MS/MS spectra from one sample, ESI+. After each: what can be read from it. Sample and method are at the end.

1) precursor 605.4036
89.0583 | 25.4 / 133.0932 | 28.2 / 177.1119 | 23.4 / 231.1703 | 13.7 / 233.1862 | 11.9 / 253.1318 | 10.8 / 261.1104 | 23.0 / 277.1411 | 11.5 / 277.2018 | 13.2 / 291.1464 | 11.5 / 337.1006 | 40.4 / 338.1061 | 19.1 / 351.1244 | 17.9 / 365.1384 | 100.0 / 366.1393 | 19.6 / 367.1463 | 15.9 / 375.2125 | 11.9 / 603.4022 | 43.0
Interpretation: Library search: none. Formula: undetermined. RT 401 s.

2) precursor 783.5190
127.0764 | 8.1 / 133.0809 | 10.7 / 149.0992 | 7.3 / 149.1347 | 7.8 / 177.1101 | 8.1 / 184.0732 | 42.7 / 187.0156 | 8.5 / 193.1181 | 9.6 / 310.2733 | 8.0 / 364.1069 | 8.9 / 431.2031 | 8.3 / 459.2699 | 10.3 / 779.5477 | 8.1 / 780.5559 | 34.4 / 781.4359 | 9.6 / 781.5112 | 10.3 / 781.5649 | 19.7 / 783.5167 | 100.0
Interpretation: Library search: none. Formula: undetermined. RT 565 s.

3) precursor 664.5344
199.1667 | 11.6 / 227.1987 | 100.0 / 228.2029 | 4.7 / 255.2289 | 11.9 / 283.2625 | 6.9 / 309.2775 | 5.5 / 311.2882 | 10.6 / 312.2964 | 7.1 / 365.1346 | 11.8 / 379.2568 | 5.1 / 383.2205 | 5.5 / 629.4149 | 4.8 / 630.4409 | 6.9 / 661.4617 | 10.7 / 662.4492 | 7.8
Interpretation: Tentative composition C36H74NO9+. RT 640 s.
Peaks: 227.1987 = C14H27O2+; 283.2625 = C18H35O2+; 309.2775 = C20H37O2+

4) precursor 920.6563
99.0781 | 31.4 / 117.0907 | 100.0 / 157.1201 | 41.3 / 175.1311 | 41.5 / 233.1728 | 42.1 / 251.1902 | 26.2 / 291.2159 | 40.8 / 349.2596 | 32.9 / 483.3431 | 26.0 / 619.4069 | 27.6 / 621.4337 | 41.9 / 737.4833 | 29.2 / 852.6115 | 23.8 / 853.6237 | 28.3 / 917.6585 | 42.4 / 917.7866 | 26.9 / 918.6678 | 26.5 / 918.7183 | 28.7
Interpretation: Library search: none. Formula: undetermined. Fragments with one fitting formula: 117.0907 C6H13O2+. RT 683 s.

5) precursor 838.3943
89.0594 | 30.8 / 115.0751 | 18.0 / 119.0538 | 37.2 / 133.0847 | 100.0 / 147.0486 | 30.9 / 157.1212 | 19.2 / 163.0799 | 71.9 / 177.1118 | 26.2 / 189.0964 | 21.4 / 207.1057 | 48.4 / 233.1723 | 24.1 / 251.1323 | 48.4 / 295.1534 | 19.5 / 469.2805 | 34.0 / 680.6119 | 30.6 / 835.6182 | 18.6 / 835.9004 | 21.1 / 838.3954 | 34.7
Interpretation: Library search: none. Formula: undetermined. Fragments with one fitting formula: 115.0751 C6H11O2+, 89.0594 C4H9O2+. Commonly read as 89.0594 (polyethylene glycol unit), though other structures fit. RT 708 s.

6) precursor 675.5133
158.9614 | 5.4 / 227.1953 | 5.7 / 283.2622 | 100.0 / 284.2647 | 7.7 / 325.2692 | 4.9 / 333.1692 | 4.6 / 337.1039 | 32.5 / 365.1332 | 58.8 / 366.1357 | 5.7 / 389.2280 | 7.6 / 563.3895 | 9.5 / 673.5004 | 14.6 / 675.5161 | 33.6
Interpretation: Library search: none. Candidate ion formulas, none certain: C39H72NaO7+ 0.15. RT 713 s.

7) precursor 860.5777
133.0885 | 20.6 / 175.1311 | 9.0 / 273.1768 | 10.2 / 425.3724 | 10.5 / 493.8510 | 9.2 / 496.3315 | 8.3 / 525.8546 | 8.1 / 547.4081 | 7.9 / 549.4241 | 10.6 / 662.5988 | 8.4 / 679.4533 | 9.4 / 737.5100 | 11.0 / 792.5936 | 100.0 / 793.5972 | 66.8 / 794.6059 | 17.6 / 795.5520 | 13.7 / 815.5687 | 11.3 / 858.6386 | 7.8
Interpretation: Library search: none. Formula: undetermined. RT 715 s.

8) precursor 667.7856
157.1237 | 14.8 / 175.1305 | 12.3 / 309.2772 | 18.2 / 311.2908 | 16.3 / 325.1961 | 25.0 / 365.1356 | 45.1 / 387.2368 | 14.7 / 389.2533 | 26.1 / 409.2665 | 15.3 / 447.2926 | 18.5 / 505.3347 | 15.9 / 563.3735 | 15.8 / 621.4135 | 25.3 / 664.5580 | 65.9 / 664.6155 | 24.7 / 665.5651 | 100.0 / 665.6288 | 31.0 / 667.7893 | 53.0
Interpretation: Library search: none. Formula: undetermined. RT 719 s.

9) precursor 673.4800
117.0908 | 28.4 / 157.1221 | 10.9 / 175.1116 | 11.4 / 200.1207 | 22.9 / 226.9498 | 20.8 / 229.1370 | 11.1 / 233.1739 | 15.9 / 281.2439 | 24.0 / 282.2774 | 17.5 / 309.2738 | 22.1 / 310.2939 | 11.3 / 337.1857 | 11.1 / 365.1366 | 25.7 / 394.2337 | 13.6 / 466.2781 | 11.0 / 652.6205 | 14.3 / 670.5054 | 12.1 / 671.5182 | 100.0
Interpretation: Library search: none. Formula: undetermined. Fragments with one fitting formula: 157.1221 C9H17O2+, 117.0908 C6H13O2+. RT 751 s.

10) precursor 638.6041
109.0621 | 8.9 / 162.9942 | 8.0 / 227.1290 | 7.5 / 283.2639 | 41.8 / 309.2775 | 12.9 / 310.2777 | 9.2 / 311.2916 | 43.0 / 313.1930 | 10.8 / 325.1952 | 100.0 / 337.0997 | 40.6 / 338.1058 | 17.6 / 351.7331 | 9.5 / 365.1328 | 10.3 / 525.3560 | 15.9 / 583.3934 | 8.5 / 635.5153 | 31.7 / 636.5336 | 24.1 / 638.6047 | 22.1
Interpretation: Tentative composition C40H80NO4+. This scan alone may not settle the call. RT 771 s.

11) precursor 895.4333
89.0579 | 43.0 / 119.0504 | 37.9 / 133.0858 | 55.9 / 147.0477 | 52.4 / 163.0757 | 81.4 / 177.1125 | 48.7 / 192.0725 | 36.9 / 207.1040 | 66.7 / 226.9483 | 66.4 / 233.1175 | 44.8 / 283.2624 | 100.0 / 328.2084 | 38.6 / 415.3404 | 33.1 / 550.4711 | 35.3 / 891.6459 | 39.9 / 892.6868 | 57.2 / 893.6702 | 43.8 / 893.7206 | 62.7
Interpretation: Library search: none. Formula: undetermined. Fragments with one fitting formula: 133.0858 C6H13O3+. Commonly read as 133.0858 (polyethylene glycol unit), though other structures fit. RT 785 s.

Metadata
Sample origin: Homo sapiens
Mass spectrometer: maXis
Study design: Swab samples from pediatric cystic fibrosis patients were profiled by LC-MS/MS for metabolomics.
Clinical group: pediatric cystic fibrosis
Method: maXis LC-MS/MS
Project: Pediatric CF samples
Tags: Cystic fibrosis, pediatric
Accession: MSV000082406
